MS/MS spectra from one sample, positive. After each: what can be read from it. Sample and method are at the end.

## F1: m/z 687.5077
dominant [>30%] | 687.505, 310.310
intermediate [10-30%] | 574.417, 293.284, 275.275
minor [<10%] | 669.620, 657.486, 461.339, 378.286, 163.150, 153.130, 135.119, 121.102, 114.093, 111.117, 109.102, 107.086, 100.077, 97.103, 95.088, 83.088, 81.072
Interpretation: Ion formula probably C37H68N4NaO6+. Another ion of the same compound would help confirm this. Estimated probability 0.71. RT = 565 s.
Peaks: 687.505 = C37H68N4NaO6+ (precursor) | 310.310 = C20H40NO+ | 275.275 = C20H35+ | 121.102 = C9H13+ | 111.117 = C8H15+ | 109.102 = C8H13+ | 107.086 = C8H11+ | 100.077 = C5H10NO+

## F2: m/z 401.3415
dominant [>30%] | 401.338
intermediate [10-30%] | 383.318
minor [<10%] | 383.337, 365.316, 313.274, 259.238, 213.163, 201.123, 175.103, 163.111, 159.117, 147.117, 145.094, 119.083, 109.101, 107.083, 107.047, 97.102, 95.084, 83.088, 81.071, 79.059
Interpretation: By mass alone: 159.117 C12H15+, 147.117 C11H15+, 97.102 C7H13+, 81.071 C6H9+. RT = 569 s

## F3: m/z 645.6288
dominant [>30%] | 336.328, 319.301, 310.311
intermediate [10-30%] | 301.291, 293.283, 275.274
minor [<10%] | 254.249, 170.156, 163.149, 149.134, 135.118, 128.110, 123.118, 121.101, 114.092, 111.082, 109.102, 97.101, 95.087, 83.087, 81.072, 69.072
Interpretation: Ion formula probably C42H81N2O2+. This scan alone may not settle the call. Estimated probability 0.74. RT = 565 s.
Peaks: 336.328 = C22H42NO+ | 319.301 = C22H39O+ | 310.311 = C20H40NO+ | 301.291 = C22H37+ | 293.283 = C20H37O+ | 275.274 = C20H35+ | 254.249 = C16H32NO+ | 163.149 = C12H19+ | 149.134 = C11H17+ | 135.118 = C10H15+ | 123.118 = C9H15+ | 121.101 = C9H13+ | 114.092 = C6H12NO+ | 109.102 = C8H13+ | 97.101 = C7H13+ | 95.087 = C7H11+ | 83.087 = C6H11+
Candidates for C42H80N2O2 [M+H]+, with the chance of each: N-[6-[[(Z)-octadec-9-enoyl]amino]hexyl]octadec-9-enamide, CCCCCCCCC=CCCCCCCCC(=O)NCCCCCCNC(=O)CCCCCCCC=CCCCCCCCC: 46% | something else: 54%

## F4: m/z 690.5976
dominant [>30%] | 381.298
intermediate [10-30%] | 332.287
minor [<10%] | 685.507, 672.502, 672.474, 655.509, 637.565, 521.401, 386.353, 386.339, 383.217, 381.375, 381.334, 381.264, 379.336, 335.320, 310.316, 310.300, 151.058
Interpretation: Ion formula probably C41H81NNaO5+. Another ion of the same compound would help confirm this. Estimated probability 0.72. RT = 568 s.
Peaks: 386.339 = C24H45NNaO+ | 381.375 = C25H49O2+ | 381.264 = C20H38NaO5+

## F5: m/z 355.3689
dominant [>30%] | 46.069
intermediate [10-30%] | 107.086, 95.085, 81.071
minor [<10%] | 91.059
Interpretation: Ion C22H47N2O+, likely [M+H]+ of C22H46N2O; structure open. Much of the strong signal is not assigned to this ion. RT = 564 s

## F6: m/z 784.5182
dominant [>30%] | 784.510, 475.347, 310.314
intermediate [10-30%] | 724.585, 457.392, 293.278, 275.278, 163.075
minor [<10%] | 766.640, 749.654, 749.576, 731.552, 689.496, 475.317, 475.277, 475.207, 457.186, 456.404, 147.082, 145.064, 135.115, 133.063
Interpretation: Unassigned. RT = 565 s

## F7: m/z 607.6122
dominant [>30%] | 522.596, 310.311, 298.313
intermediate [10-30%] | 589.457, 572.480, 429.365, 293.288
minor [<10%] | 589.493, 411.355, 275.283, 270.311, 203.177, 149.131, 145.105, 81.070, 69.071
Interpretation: Ranked ion formulas (unconfirmed): C39H79N2O2+ (score 0.35, explains 52%). RT = 570 s

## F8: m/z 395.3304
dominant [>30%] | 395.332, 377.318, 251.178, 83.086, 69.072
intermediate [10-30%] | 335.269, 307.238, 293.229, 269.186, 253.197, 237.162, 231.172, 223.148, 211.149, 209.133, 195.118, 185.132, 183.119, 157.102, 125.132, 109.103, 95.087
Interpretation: Ion C28H43O+, likely [M+H]+ of C28H42O; structure open. Estimated probability 0.74. RT = 568 s.
Peaks: 395.332 = C28H43O+ (precursor) | 377.318 = C28H41+ (H2O lost) | 293.229 = C22H29+ (C6H14O lost) | 253.197 = C19H25+ (C9H18O lost) | 251.178 = C19H23+ (C9H20O lost) | 237.162 = C18H21+ (C10H22O lost) | 223.148 = C17H19+ (C11H24O lost) | 211.149 = C16H19+ (C12H24O lost) | 209.133 = C16H17+ (C12H26O lost) | 195.118 = C15H15+ | 185.132 = C14H17+ | 157.102 = C12H13+ | 125.132 = C9H17+ | 95.087 = C7H11+ | 83.086 = C6H11+
Candidates, with the chance of each: CC(C)C(C)C=CC(C)C1CC=C2C3=C(CCC21C)C1(C)CCC(O)CC1=CC3 as [M+H]+: 34% | Cerevisterol, CC(C)C(C)C=CC(C)C1CCC2C3=CC(O)C4(O)CC(O)CCC4(C)C3CCC21C as [M+H-2H2O]+: 14% | something else: 52%

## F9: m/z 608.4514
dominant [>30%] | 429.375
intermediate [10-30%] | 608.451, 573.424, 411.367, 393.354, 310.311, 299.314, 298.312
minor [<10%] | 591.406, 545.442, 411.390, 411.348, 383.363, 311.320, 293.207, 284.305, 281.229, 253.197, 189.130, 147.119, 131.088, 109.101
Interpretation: Ion formula probably C35H62NO7+. Estimated probability 0.87. RT = 569 s.
Peaks: 608.451 = C35H62NO7+ (precursor) | 429.375 = C29H49O2+ (C6H13NO5 lost) | 411.348 = C25H47O4+ (C10H15NO3 lost) | 310.311 = C20H40NO+ | 298.312 = C19H40NO+ | 281.229 = C21H29+ | 253.197 = C19H25+ | 109.101 = C8H13+

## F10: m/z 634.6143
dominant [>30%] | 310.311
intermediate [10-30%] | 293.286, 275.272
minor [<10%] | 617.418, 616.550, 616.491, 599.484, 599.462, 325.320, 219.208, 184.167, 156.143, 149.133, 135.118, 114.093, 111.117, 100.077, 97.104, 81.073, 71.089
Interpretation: Ranked ion formulas (unconfirmed): C41H80NO3+ (score 0.79, explains 54%). If right, neutral C41H79NO3, [M+H]+. Assuming C41H80NO3+: peaks explained: 310.311 C20H40NO+, 293.286 C20H37O+, 275.272 C20H35+. RT = 568 s

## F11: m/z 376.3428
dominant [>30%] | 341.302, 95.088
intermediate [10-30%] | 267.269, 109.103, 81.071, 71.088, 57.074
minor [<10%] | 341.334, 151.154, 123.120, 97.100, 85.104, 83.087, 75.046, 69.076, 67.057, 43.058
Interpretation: Composition C21H46NO4+; not identified further. This scan alone may not settle the call. RT = 568 s

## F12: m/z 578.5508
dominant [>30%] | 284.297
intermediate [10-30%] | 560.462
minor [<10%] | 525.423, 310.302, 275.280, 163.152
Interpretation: Ion formula probably C37H72NO3+. Estimated probability 0.52. RT = 564 s.
Peaks: 284.297 = C18H38NO+

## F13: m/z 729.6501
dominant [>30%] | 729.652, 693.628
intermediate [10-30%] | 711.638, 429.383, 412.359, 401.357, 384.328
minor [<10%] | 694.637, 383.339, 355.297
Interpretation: Ion C46H85N2O4+, likely [M+H]+ of C46H84N2O4; structure open. Estimated probability 0.72. RT = 570 s.
Peaks: 729.652 = C46H85N2O4+ (precursor) | 711.638 = C46H83N2O3+ (H2O lost) | 693.628 = C46H81N2O2+ (2 H2O lost) | 429.383 = C28H49N2O+ | 412.359 = C28H46NO+ | 384.328 = C26H42NO+

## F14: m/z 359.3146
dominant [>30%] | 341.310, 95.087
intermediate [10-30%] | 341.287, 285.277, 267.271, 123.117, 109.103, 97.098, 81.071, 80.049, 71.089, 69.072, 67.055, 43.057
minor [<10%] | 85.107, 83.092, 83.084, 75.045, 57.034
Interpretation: Composition C21H43O4+; not identified further. Much of the strong signal is not assigned to this ion. RT = 569 s

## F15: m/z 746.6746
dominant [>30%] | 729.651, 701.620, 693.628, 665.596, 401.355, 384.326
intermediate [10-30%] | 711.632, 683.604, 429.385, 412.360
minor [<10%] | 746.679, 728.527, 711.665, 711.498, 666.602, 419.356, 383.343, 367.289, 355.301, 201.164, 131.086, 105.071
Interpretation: Ion formula probably C46H88N3O4+. Another ion of the same compound would help confirm this. Estimated probability 0.68. RT = 569 s.
Peaks: 746.679 = C46H88N3O4+ (precursor) | 729.651 = C46H85N2O4+ (NH3 lost) | 701.620 = C44H81N2O4+ (C2H7N lost) | 693.628 = C46H81N2O2+ (2 H2O + NH3 lost) | 683.604 = C44H79N2O3+ (C2H9NO lost) | 665.596 = C44H77N2O2+ (C2H11NO2 lost) | 429.385 = C28H49N2O+ | 401.355 = C26H45N2O+ | 355.301 = C25H39O+

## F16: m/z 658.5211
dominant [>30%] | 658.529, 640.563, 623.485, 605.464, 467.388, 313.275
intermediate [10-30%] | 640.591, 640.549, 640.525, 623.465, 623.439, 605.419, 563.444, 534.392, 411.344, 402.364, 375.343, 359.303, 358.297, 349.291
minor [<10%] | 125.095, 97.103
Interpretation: Neutral losses: H2O + NH3 to 623.485. By mass alone: 97.103 C7H13+. RT = 569 s

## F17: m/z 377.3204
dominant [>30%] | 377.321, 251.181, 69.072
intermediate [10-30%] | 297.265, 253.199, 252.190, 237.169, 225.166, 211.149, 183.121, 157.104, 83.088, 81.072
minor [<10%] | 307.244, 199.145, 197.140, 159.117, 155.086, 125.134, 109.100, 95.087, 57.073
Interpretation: Composition C28H41+; not identified further. This scan alone may not settle the call. Much of the strong signal is not assigned to this ion. RT = 568 s

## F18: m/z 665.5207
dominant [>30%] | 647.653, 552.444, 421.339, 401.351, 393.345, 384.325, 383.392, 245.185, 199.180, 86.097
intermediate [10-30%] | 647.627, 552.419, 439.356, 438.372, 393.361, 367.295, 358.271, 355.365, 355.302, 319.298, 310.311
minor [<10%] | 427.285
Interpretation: Ion formula probably C37H69N4O6+. Estimated probability 0.77. RT = 565 s.
Peaks: 552.444 = C36H58NO3+ (CH11N3O3 lost) | 552.419 = C34H54N3O3+ (C3H15NO3 lost) | 439.356 = C25H47N2O4+ | 438.372 = C25H48N3O3+ | 421.339 = C20H45N4O5+ | 393.361 = C23H45N4O+ | 383.392 = C25H51O2+ | 367.295 = C21H39N2O3+ | 358.271 = C18H36N3O4+ | 355.302 = C25H39O+ | 310.311 = C20H40NO+ | 245.185 = C12H25N2O3+ | 199.180 = C11H23N2O+ | 86.097 = C5H12N+

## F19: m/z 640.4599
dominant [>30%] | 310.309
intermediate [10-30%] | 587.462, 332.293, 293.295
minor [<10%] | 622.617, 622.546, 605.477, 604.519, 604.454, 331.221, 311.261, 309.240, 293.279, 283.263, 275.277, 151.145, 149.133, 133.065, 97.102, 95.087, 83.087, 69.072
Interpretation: By mass alone: 149.133 C11H17+, 97.102 C7H13+. RT = 566 s

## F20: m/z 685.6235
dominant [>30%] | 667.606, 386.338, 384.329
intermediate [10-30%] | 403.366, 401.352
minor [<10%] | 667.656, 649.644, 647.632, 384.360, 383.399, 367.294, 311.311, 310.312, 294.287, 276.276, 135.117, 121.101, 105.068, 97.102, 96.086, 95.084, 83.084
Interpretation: Ion formula probably C44H81N2O3+. This scan alone may not settle the call. RT = 564 s

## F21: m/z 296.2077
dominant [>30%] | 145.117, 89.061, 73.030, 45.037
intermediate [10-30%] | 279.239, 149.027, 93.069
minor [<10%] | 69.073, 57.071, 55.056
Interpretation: Ion formula probably C13H30NO6+. This scan alone may not settle the call. Much of the strong signal is not assigned to this ion. RT = 570 s

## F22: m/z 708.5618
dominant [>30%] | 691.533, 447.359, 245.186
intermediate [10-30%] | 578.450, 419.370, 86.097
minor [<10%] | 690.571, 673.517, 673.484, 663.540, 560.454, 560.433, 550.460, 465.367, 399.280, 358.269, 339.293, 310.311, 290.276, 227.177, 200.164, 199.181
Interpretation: Neutral losses: NH3 to 691.533. By mass alone: 86.097 C5H12N+. Possible markers: 86.097 (leucine or isoleucine immonium). Ranked ion formulas (unconfirmed): C44H74N3O4+ (score 0.22, explains 89%). RT = 567 s

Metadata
Acquired on: TripleTOF 5600
This injection: method: positive mode, TripleTOF 5600; run type: pooled QC
Study: Nitrogen deposition soil samples
Tags: untargeted soil metabolomics
Accession: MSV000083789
